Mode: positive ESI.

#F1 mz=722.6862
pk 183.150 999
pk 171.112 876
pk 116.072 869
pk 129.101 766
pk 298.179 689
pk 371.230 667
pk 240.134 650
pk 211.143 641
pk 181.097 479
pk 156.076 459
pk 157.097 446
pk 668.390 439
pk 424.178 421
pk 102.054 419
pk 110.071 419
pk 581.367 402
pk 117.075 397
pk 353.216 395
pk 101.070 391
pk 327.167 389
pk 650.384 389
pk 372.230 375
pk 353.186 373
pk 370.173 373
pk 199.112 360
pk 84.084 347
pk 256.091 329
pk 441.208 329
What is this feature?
Small ions: 116.072 C5H10NO2+, 102.054 C4H8NO2+, 101.070 C4H9N2O+. No confident formula. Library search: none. Elutes at 204 s.

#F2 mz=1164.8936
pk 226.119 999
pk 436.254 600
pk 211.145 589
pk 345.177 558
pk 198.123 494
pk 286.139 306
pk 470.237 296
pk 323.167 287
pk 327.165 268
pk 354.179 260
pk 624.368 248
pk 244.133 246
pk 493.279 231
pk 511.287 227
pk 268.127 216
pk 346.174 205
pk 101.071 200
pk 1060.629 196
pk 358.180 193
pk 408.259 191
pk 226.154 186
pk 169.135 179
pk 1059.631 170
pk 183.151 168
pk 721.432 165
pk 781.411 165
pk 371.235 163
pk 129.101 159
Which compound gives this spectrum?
Small ions: 101.071 C4H9N2O+. No confident formula. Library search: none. Elutes at 300 s.

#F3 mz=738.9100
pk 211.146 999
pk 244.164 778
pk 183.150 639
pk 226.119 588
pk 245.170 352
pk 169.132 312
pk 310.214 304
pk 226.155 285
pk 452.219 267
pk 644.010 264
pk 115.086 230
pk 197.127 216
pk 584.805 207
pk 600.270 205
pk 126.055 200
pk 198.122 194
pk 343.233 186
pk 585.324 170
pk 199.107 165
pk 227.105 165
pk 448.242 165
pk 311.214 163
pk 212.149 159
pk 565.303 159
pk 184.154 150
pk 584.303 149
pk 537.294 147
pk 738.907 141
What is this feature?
Small ions: 115.086 C5H11N2O+. No confident formula. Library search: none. Elutes at 221 s.

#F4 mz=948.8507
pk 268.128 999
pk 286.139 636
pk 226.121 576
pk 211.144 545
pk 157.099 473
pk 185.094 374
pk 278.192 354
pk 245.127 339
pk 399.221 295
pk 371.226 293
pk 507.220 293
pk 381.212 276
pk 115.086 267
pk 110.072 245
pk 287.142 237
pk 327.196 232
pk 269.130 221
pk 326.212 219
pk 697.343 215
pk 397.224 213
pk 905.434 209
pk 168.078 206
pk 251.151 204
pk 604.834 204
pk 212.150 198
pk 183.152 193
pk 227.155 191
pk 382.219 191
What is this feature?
Small ions: 115.086 C5H11N2O+. No confident formula. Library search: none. Elutes at 285 s.

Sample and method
Organism: Homo sapiens
Mass spectrometer: maXis
Material: breast milk
Method: RPLC positive mode, maXis impact HD
Data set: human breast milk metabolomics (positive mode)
